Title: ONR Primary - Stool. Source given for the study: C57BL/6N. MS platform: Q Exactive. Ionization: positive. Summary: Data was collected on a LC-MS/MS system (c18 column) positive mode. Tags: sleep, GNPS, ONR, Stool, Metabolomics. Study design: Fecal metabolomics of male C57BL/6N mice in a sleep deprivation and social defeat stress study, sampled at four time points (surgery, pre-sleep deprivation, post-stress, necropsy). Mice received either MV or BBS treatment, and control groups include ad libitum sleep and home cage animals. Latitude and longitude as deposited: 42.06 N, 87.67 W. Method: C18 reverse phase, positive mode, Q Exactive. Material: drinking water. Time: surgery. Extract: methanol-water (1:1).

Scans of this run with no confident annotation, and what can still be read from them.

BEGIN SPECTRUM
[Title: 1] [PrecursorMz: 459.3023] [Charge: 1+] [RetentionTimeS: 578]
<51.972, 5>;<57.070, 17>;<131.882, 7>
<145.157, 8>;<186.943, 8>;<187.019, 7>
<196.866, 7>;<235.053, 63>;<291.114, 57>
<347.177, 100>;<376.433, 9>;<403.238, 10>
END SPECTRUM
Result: Likely formula C28H43O3P ([M+H]+, ion C28H44O3P+). Likely class: Benzene and substituted derivatives.
Chance of each structure for C28H43O3P [M+H]+: 49% bis(2,4-ditert-butylphenyl) hydrogen phosphite, CC(C)(C)c1ccc(OP(O)Oc2ccc(C(C)(C)C)cc2C(C)(C)C)c(C(C)(C)C)c1; 3% bis(3,5-ditert-butylphenyl) hydrogen phosphite, CC(C)(C)c1cc(OP(O)Oc2cc(C(C)(C)C)cc(C(C)(C)C)c2)cc(C(C)(C)C)c1; 3% bis(3,4-ditert-butylphenyl) hydrogen phosphite, CC(C)(C)c1ccc(OP(O)Oc2ccc(C(C)(C)C)c(C(C)(C)C)c2)cc1C(C)(C)C; 45% not listed
Assigned peaks: 403.238 C24H36O3P+ loss of C4H8; 347.177 C20H28O3P+; 291.114 C16H20O3P+; 235.053 C12H12O3P+; 57.070 C4H9+

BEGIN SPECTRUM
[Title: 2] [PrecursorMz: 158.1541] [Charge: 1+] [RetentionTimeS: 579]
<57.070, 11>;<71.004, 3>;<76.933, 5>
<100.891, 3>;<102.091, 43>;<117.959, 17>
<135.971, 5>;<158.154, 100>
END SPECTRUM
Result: Likely formula C9H19NO ([M+H]+, ion C9H20NO+).
Assigned peaks: 158.154 precursor; 102.091 C5H12NO+ loss of C4H8; 57.070 C4H9+

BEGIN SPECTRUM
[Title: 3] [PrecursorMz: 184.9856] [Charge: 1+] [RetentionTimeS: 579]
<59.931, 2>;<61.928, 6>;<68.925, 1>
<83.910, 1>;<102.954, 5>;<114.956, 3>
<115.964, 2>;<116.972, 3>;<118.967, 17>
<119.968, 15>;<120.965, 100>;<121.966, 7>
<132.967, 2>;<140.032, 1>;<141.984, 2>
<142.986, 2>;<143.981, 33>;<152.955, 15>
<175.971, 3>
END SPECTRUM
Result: Reads as inorganic or metal-containing ion.

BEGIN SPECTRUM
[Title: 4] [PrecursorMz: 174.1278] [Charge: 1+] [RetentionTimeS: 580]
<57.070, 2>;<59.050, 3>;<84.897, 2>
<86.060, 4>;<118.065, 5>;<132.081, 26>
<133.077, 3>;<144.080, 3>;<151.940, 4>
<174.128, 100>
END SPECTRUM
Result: Tentatively 2,2,4-Trimethyl-1,2-dihydroquinoline, CC1=CC(C)(C)Nc2ccccc21 (C12H15N, [M+H]+).
Chance of each structure for C12H15N [M+H]+: 53% 2,2,4-Trimethyl-1,2-dihydroquinoline, CC1=CC(C)(C)Nc2ccccc21; 47% not listed
Assigned peaks: 174.128 precursor; 144.080 C10H10N+ loss of C2H6; 132.081 C9H10N+ loss of C3H6; 118.065 C8H8N+ loss of C4H8; 57.070 C4H9+

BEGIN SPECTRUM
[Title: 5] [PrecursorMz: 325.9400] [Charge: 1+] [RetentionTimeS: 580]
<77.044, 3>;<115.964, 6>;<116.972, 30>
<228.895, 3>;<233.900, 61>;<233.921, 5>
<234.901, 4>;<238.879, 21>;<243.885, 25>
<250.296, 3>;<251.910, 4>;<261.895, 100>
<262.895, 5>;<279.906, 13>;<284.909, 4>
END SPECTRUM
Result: Reads as inorganic or metal-containing ion.

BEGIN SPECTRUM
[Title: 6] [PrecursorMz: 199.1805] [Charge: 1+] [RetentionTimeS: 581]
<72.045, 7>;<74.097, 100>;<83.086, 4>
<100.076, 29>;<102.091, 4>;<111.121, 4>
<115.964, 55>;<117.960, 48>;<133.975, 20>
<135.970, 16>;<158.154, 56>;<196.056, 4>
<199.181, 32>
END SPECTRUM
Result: Best ion formula, uncertain: C11H23N2O+. Likely class: Organic carbonic acids and derivatives.
Assigned peaks: 199.181 precursor; 158.154 C9H20NO+ loss of C2H3N; 100.076 C5H10NO+ loss of C6H13N; 83.086 C6H11+; 74.097 C4H12N+; 72.045 C3H6NO+

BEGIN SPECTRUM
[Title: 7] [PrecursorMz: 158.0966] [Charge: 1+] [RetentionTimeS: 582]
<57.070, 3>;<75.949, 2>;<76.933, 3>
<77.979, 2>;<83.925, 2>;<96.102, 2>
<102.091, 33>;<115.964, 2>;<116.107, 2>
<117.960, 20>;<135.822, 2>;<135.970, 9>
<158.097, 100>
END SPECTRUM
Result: Reads as inorganic or metal-containing ion. This scan alone may not settle the call.

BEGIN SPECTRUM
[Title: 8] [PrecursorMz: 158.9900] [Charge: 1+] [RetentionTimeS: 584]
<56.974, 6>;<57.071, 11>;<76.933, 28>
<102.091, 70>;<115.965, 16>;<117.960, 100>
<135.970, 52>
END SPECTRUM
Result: Reads as inorganic or metal-containing ion.

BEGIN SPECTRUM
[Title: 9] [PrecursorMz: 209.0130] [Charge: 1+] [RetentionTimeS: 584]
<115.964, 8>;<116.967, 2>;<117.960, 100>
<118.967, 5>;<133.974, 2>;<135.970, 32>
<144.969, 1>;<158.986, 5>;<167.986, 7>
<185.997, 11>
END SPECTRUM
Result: Reads as inorganic or metal-containing ion.

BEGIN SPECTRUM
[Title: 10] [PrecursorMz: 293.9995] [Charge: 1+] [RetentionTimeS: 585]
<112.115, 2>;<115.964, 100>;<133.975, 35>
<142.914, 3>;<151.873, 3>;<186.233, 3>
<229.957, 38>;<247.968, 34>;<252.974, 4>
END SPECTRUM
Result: Reads as inorganic or metal-containing ion.

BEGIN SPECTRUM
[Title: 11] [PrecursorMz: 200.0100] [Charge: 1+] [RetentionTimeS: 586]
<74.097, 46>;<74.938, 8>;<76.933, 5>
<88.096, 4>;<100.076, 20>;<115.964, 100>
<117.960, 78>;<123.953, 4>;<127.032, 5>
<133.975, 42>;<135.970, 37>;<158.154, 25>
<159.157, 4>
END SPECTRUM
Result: Reads as inorganic or metal-containing ion.

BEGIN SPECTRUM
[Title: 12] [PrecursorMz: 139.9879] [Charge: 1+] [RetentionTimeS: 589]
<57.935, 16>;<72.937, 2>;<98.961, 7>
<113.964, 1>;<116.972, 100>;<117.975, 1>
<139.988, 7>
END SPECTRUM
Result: Reads as inorganic or metal-containing ion.

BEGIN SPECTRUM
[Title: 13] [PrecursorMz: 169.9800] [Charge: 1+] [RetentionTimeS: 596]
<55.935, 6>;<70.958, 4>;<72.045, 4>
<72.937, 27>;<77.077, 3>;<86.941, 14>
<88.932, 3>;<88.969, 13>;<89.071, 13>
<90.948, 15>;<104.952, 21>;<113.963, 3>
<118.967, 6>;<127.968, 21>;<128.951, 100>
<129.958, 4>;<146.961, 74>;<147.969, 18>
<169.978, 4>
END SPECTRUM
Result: Reads as inorganic or metal-containing ion.

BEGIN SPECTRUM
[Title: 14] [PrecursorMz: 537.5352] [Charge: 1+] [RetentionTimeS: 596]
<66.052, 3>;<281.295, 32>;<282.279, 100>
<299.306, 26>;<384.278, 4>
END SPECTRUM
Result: Likely N-[2-(hexadecanoylamino)ethyl]hexadecanamide, CCCCCCCCCCCCCCCC(=O)NCCNC(=O)CCCCCCCCCCCCCCC or a close isomer (C34H68N2O2, [M+H]+). Likely class: Fatty Acyls.
Chance of each structure for C34H68N2O2 [M+H]+: 73% N-[2-(hexadecanoylamino)ethyl]hexadecanamide, CCCCCCCCCCCCCCCC(=O)NCCNC(=O)CCCCCCCCCCCCCCC; 4% 2-hexyl-N-[2-(2-hexyldecanoylamino)ethyl]decanamide, CCCCCCCCC(CCCCCC)C(=O)NCCNC(=O)C(CCCCCC)CCCCCCCC; 23% not listed
Assigned peaks: 299.306 C18H39N2O+; 282.279 C18H36NO+; 281.295 C18H37N2+

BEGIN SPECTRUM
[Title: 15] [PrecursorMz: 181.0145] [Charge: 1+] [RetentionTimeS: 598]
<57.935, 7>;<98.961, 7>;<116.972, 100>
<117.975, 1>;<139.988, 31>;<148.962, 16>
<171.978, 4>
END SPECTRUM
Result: Reads as inorganic or metal-containing ion.

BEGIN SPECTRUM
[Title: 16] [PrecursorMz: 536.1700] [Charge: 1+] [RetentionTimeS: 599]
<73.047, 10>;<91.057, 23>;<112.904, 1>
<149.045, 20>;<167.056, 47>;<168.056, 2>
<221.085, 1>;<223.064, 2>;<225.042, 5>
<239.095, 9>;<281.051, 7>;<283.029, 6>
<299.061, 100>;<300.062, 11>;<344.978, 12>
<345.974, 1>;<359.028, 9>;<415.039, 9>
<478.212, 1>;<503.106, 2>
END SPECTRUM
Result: Reads as siloxane background ion.

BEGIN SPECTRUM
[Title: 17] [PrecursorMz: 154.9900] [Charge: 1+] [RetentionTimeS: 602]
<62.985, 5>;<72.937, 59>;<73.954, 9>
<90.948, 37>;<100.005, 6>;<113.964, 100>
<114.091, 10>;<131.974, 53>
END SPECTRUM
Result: Reads as inorganic or metal-containing ion.

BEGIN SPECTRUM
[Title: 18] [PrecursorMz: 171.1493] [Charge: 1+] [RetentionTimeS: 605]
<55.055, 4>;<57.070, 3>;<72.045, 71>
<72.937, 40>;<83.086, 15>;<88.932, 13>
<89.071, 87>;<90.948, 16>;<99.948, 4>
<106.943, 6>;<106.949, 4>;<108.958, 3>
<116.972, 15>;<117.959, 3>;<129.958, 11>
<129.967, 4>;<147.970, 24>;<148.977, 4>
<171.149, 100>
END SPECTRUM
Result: Tentatively 3-Cyclohexyl-1,1-dimethylurea, CN(C)C(=O)NC1CCCCC1 (C9H18N2O, [M+H]+).
Chance of each structure for C9H18N2O [M+H]+: 58% 3-Cyclohexyl-1,1-dimethylurea, CN(C)C(=O)NC1CCCCC1; 42% not listed
Assigned peaks: 171.149 precursor; 89.071 C3H9N2O+ loss of C6H10; 83.086 C6H11+ loss of C3H8N2O; 72.045 C3H6NO+ loss of C6H13N; 55.055 C4H7+

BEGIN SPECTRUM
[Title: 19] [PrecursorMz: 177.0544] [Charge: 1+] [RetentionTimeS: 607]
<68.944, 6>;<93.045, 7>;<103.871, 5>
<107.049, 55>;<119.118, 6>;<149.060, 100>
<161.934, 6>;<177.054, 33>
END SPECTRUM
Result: Likely formula C10H8O3 ([M+H]+, ion C10H9O3+).
Chance of each structure for C10H8O3 [M+H]+: 12% 4H-chromen-7-yl formate, O=COc1ccc2c(c1)OC=CC2; 7% 3-oxo-4H-chromene-6-carbaldehyde, O=Cc1ccc2c(c1)CC(=O)CO2; 6% [4-(3-oxoprop-1-enyl)phenyl] formate, O=CC=Cc1ccc(OC=O)cc1; 75% not listed
Assigned peaks: 177.054 precursor; 149.060 C9H9O2+ loss of CO; 107.049 C7H7O+ loss of C3H2O2

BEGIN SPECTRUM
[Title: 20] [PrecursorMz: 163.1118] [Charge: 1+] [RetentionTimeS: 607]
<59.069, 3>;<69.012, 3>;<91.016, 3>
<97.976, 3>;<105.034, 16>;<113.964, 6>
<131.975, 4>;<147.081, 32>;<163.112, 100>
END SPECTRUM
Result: Likely formula C11H14O ([M+H]+, ion C11H15O+). This scan alone may not settle the call.
Assigned peaks: 163.112 precursor; 147.081 C10H11O+ loss of CH4; 105.034 C7H5O+ loss of C4H10

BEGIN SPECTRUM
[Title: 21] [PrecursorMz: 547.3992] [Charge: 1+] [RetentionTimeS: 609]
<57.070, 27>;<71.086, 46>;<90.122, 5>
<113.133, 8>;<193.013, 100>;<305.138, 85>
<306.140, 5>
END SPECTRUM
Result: Likely formula C33H54O6 ([M+H]+, ion C33H55O6+). Likely class: Benzene and substituted derivatives.
Chance of each structure for C33H54O6 [M+H]+: 30% Tris(2-ethylhexyl)trimellitate, CCCCC(CC)COC(=O)c1ccc(C(=O)OCC(CC)CCCC)c(C(=O)OCC(CC)CCCC)c1; 12% tris(6-methylheptyl) benzene-1,2,4-tricarboxylate, CC(C)CCCCCOC(=O)c1ccc(C(=O)OCCCCCC(C)C)c(C(=O)OCCCCCC(C)C)c1; 11% trioctyl benzene-1,2,4-tricarboxylate, CCCCCCCCOC(=O)c1ccc(C(=O)OCCCCCCCC)c(C(=O)OCCCCCCCC)c1; 4% tris(2-ethylhexyl) benzene-1,2,3-tricarboxylate, CCCCC(CC)COC(=O)c1cccc(C(=O)OCC(CC)CCCC)c1C(=O)OCC(CC)CCCC; 4% tris(6-methylheptyl) benzene-1,2,3-tricarboxylate, CC(C)CCCCCOC(=O)c1cccc(C(=O)OCCCCCC(C)C)c1C(=O)OCCCCCC(C)C; 39% not listed
Assigned peaks: 305.138 C17H21O5+; 193.013 C9H5O5+; 113.133 C8H17+; 71.086 C5H11+; 57.070 C4H9+

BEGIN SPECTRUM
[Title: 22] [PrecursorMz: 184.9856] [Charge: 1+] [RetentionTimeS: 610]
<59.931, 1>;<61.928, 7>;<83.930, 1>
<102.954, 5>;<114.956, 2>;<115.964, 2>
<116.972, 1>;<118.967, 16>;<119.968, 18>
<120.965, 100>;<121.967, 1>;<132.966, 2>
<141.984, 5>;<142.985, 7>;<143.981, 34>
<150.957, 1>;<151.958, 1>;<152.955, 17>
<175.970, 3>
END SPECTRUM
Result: Reads as inorganic or metal-containing ion.
